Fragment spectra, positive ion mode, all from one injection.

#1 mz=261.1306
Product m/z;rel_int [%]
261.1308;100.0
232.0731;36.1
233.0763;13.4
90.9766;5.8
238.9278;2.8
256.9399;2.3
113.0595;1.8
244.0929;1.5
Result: The ion is C10H22NaO6+. Another ion of the same compound would help confirm this. Retention time: 0.5 min.

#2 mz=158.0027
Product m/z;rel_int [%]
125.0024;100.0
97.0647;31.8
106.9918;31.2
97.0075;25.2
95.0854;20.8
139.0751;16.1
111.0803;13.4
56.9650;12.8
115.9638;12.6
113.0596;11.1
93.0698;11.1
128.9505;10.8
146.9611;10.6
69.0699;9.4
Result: Unassigned. Retention time: 0.5 min.

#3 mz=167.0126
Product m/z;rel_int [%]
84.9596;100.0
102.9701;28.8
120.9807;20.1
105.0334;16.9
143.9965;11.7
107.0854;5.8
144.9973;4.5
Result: Likely inorganic or metal-containing ion. This scan alone may not settle the call. Retention time: 0.5 min.

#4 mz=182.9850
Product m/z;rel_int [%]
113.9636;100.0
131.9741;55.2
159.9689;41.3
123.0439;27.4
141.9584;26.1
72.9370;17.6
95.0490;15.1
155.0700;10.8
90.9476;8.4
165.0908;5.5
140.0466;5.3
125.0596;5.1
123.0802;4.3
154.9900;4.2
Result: Probably not a sample metabolite as such: iron adduct ion, FeC5H7N2O2+. Retention time: 0.5 min.

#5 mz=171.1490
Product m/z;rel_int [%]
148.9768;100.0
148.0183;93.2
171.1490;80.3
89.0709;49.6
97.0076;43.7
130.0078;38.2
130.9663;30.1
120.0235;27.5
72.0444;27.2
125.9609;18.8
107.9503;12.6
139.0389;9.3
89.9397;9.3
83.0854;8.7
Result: The ion is C9H19N2O+. This scan alone may not settle the call. Some main peaks are unassigned, so the spectrum may be mixed. Retention time: 0.5 min.

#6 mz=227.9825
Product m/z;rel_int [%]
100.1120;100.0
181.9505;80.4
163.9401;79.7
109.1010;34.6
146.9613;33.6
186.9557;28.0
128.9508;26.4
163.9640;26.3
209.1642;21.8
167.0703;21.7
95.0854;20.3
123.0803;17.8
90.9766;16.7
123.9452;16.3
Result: Probably not a sample metabolite as such: iron adduct ion, FeC6H8N2O4+. Retention time: 0.6 min.

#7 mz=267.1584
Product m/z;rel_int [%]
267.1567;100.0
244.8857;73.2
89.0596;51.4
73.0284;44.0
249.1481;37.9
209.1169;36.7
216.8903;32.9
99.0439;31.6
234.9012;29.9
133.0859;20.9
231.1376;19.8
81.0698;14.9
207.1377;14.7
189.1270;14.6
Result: Mass differences fit H2O to 249.1481, 2 H2O to 231.1376, C2H4O2 to 207.1377. By mass alone: 133.0859 C6H13O3+, 99.0439 C5H7O2+, 89.0596 C4H9O2+, 81.0698 C6H9+, 73.0284 C3H5O2+. Possible markers: 133.0859 (polyethylene glycol unit), 89.0596 (polyethylene glycol unit). Retention time: 0.5 min.

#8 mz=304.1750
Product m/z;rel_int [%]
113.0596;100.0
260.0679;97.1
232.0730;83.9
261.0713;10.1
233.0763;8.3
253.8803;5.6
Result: Ion C14H26NO6+, likely [M+NH4]+ of C14H22O6; structure open. Some main peaks are unassigned, so the spectrum may be mixed. Retention time: 0.5 min.

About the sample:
MS platform: Q Exactive
Preparation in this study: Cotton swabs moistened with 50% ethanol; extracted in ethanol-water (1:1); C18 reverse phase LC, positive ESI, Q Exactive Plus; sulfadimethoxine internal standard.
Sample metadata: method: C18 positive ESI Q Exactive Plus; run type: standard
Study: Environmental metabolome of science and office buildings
